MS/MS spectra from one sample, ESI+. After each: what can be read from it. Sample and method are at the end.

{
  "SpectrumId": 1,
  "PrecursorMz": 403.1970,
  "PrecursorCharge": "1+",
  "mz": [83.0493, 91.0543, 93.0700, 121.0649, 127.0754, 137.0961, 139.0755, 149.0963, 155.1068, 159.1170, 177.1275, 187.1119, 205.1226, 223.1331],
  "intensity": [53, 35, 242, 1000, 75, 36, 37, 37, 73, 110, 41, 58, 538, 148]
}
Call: Ion C19H31O9+, likely [M+H]+ of C19H30O9; structure open. Elutes at 1.4 min.
Assigned peaks: 223.1331 C13H19O3+; 205.1226 C13H17O2+; 187.1119 C13H15O+; 177.1275 C12H17O+; 159.1170 C12H15+; 155.1068 C9H15O2+; 127.0754 C7H11O2+; 121.0649 C8H9O+; 93.0700 C7H9+; 83.0493 C5H7O+

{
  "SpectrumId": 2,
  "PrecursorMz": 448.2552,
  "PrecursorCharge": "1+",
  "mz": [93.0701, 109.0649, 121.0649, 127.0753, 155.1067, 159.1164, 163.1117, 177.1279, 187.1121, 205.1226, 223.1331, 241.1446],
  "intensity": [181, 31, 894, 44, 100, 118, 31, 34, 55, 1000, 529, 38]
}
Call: Best ion formula, uncertain: C21H38NO9+. Elutes at 1.5 min.
Assigned peaks: 223.1331 C13H19O3+; 205.1226 C13H17O2+; 187.1121 C13H15O+; 159.1164 C12H15+; 155.1067 C9H15O2+; 127.0753 C7H11O2+; 121.0649 C8H9O+; 93.0701 C7H9+

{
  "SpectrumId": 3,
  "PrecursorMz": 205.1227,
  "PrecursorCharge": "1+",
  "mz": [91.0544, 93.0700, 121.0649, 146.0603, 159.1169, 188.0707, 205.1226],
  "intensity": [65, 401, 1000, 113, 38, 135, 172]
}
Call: Ion formula C13H17O2+; adduct and structure open. This scan alone may not settle the call. Elutes at 1.5 min.
Assigned peaks: 205.1226 C13H17O2+ (precursor); 121.0649 C8H9O+; 93.0700 C7H9+; 91.0544 C7H7+

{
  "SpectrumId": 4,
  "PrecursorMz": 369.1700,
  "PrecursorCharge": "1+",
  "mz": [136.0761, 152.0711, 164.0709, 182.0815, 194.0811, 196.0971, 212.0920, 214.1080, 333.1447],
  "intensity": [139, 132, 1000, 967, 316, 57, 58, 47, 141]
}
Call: Fragments with one fitting formula: 152.0711 C8H10NO2+, 136.0761 C8H10NO+. Tentative formulas, best first: C14H29N2O7S+, score 0.12. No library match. Elutes at 1.5 min.

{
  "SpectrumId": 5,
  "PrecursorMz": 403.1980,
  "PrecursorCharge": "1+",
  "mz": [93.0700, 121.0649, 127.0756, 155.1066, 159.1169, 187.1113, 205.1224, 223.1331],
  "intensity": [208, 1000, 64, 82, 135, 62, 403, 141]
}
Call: Ion C19H31O9+, likely [M+H]+ of C19H30O9; structure open. Elutes at 1.6 min.
Assigned peaks: 223.1331 C13H19O3+; 205.1224 C13H17O2+; 187.1113 C13H15O+; 159.1169 C12H15+; 155.1066 C9H15O2+; 127.0756 C7H11O2+; 121.0649 C8H9O+; 93.0700 C7H9+

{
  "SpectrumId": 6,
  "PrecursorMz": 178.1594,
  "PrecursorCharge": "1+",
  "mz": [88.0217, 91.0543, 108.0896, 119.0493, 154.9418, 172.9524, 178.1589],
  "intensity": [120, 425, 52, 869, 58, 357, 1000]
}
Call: Best ion formula, uncertain: C12H20N+. This scan alone may not settle the call. Elutes at 1.6 min.

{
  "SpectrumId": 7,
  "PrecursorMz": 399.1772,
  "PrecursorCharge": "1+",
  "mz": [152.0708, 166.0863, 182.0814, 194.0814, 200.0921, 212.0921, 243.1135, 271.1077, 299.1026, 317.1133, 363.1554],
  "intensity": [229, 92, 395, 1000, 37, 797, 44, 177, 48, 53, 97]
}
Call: Best ion formula, uncertain: C18H27N2O8+. Elutes at 1.6 min.
Assigned peaks: 363.1554 C18H23N2O6+; 317.1133 C16H17N2O5+; 299.1026 C16H15N2O4+; 271.1077 C15H15N2O3+; 212.0921 C10H14NO4+; 194.0814 C10H12NO3+; 182.0814 C9H12NO3+; 166.0863 C9H12NO2+; 152.0708 C8H10NO2+

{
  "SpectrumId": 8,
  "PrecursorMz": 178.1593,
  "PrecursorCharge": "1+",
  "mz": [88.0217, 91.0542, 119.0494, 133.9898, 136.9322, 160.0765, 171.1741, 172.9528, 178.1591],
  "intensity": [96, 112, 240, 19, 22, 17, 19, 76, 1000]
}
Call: Best ion formula, uncertain: C12H20N+. This scan alone may not settle the call. Elutes at 1.7 min.

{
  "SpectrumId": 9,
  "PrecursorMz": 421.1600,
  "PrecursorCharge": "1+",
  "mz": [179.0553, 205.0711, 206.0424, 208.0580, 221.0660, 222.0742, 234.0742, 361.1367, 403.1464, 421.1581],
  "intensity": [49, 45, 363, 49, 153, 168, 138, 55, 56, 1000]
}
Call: Best ion formula, uncertain: C18H26N2NaO8+. Elutes at 1.7 min.
Assigned peaks: 421.1581 C18H26N2NaO8+ (precursor); 403.1464 C18H24N2NaO7+; 361.1367 C16H22N2NaO6+; 234.0742 C10H13NNaO4+; 222.0742 C9H13NNaO4+; 221.0660 C8H13O7+; 208.0580 C8H11NNaO4+; 206.0424 C8H9NNaO4+; 205.0711 C8H13O6+; 179.0553 C6H11O6+

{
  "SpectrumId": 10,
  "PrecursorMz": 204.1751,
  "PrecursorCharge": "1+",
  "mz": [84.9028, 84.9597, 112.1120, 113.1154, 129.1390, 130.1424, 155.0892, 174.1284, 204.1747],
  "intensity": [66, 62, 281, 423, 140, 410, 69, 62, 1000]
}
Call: Fragments with one fitting formula: 174.1284 C12H16N+, 112.1120 C7H14N+. No formula scored well. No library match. Elutes at 1.7 min.

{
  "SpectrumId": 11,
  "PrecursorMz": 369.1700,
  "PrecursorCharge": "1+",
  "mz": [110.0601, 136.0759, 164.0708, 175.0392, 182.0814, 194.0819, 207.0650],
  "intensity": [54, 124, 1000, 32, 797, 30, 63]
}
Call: Fragments with one fitting formula: 136.0759 C8H10NO+. Tentative formulas, best first: C14H29N2O7S+, score 0.26. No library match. Elutes at 1.7 min.

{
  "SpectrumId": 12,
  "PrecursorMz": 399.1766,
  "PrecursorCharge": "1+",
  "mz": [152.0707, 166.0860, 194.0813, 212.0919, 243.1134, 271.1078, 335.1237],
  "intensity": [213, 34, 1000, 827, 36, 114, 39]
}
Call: Ion C18H27N2O8+, likely [M+H]+ of C18H26N2O8; structure open. Elutes at 1.9 min.
Assigned peaks: 271.1078 C15H15N2O3+; 212.0919 C10H14NO4+; 194.0813 C10H12NO3+; 152.0707 C8H10NO2+

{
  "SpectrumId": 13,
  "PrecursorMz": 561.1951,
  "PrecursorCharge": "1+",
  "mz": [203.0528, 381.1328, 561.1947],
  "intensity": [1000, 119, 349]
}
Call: [M+Na]+ of C26H34O12; probably Tanegoside (Not validated), COc1cc(C2OCC(C(OC3OC(CO)C(O)C(O)C3O)c3ccc(O)c(OC)c3)C2CO)ccc1O or a near isomer. Class: Lignan glycosides. Elutes at 1.9 min.
Ranked candidates for C26H34O12 [M+Na]+: Tanegoside (Not validated), COc1cc(C2OCC(C(OC3OC(CO)C(O)C(O)C3O)c3ccc(O)c(OC)c3)C2CO)ccc1O 0.18; none of these 0.82
Assigned peaks: 561.1947 C26H34NaO12+ (precursor); 381.1328 C20H22NaO6+; 203.0528 C6H12NaO6+

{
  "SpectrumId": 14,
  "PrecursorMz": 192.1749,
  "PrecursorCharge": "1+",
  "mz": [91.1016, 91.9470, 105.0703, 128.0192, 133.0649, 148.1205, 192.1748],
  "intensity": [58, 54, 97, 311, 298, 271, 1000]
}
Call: Ion formula C13H22N+; adduct and structure open. Another ion of the same compound would help confirm this. Elutes at 1.9 min.

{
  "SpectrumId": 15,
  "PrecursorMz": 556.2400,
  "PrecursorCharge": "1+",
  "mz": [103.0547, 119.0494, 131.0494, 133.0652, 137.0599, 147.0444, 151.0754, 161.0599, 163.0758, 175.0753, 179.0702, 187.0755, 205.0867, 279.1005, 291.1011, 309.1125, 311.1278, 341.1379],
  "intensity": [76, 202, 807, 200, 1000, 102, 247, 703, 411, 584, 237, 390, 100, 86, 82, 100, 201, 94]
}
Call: Tentatively COc1cc(C(OC2OC(CO)C(O)C(O)C2O)C(CO)Oc2ccc(C=CCO)cc2OC)ccc1O or a related isomer (C26H34O12, [M+NH4]+). Elutes at 2.0 min.
Ranked candidates for C26H34O12 [M+NH4]+: Citrusin A, COc1cc(C=CCO)ccc1OC(CO)C(O)c1ccc(OC2OC(CO)C(O)C(O)C2O)c(OC)c1 0.30; COc1ccc(C(OC2OC(CO)C(O)C(O)C2O)C(CO)Oc2ccc(C=CCO)cc2OC)cc1O 0.13; COc1cc(C(OC2OC(CO)C(O)C(O)C2O)C(CO)Oc2ccc(C=CCO)cc2OC)ccc1O 0.11; COc1cc(C(O)C(CO)Oc2ccc(C=CCOC3OC(CO)C(O)C(O)C3O)cc2OC)ccc1O 0.07; COc1cc(C(O)C(COC2OC(CO)C(O)C(O)C2O)Oc2ccc(C=CCO)cc2OC)ccc1O 0.07; none of these 0.32
Assigned peaks: 291.1011 C19H15O3+; 279.1005 C18H15O3+; 205.0867 C12H13O3+; 187.0755 C12H11O2+; 179.0702 C10H11O3+; 175.0753 C11H11O2+; 163.0758 C10H11O2+; 161.0599 C10H9O2+; 151.0754 C9H11O2+; 147.0444 C9H7O2+; 137.0599 C8H9O2+; 133.0652 C9H9O+; 131.0494 C9H7O+; 119.0494 C8H7O+; 103.0547 C8H7+

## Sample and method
Species: Cucumis melo (melon)
Mass spectrometer: Q Exactive
Treatment: Bacillus subtilis 3610 alone
Time: 5 days
Material: leaves
Data set: bacterized leaves
